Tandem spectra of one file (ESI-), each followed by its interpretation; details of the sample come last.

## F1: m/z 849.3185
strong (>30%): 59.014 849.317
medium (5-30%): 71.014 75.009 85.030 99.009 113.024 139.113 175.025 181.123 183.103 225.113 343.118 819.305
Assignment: Small ions: 139.113 C9H15O-, 113.024 C5H5O3-, 99.009 C4H3O3-, 85.030 C4H5O2-, 75.009 C2H3O3-, 71.014 C3H3O2-, 59.014 C2H3O2-. Possible markers: 113.024 (hexuronic acid or hexose fragment). Formula: undetermined. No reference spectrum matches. Energy setting: 27.5.

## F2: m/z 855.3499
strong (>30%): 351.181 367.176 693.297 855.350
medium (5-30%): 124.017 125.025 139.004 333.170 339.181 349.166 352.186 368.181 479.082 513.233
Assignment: Neutral losses: C6H10O5 to 693.297. Small ions: 125.025 C6H5O3-. Formula: undetermined. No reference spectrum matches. Energy setting: 27.5.

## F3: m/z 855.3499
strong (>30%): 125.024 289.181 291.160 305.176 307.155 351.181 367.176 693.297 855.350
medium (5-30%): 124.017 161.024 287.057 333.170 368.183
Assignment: Neutral losses: C6H10O5 to 693.297. Small ions: 125.024 C6H5O3-. Formula: undetermined. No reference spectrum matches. Energy setting: 27.5.

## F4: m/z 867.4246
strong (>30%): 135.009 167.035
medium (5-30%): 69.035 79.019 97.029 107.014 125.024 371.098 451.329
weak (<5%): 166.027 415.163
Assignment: Small ions: 125.024 C6H5O3-, 97.029 C5H5O2-, 79.019 C5H3O-, 69.035 C4H5O-. Formula: undetermined. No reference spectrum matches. Energy setting: 27.5.

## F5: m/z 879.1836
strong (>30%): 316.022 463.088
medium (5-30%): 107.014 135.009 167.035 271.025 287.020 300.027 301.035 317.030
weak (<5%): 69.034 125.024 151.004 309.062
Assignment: Tentative composition C38H39O24-. Class: Flavonoids. Confidence 0.86. Energy setting: 27.5.
Assigned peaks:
- 125.024 C6H5O3-
- 167.035 C8H7O4-
- 300.027 C15H8O7-•
- 301.035 C15H9O7-
- 316.022 C15H8O8-•
- 317.030 C15H9O8-
- 463.088 C21H19O12-

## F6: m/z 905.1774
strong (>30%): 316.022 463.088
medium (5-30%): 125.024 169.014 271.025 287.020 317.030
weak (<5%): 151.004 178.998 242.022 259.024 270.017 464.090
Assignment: Tentative composition C43H37O22-. Confidence 0.64. Energy setting: 27.5.
Assigned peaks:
- 125.024 C6H5O3-
- 169.014 C7H5O5-
- 316.022 C15H8O8-•
- 317.030 C15H9O8-
- 463.088 C21H19O12-

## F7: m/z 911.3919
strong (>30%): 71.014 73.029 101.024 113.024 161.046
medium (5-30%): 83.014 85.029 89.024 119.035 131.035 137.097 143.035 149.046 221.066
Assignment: Tentative composition C44H63O20-. Confidence 0.78. Energy setting: 27.5.
Ranked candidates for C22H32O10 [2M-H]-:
- 0.18 CC1=CC(=O)CC(C)(C)C1C=CC(C)OC1OC(COC(=O)CC(=O)O)C(O)C(O)C1O (in silico)
- 0.82 none of these
Assigned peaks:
- 71.014 C3H3O2-
- 73.029 C3H5O2-
- 83.014 C4H3O2-
- 85.029 C4H5O2-
- 89.024 C3H5O3-
- 101.024 C4H5O3-
- 113.024 C5H5O3-
- 119.035 C4H7O4-
- 131.035 C5H7O4-
- 137.097 C9H13O-
- 143.035 C6H7O4-
- 149.046 C5H9O5-
- 161.046 C6H9O5-
- 221.066 C8H13O7-

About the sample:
Source given for the study: Ardisia japonica
Instrument: Q Exactive
Project: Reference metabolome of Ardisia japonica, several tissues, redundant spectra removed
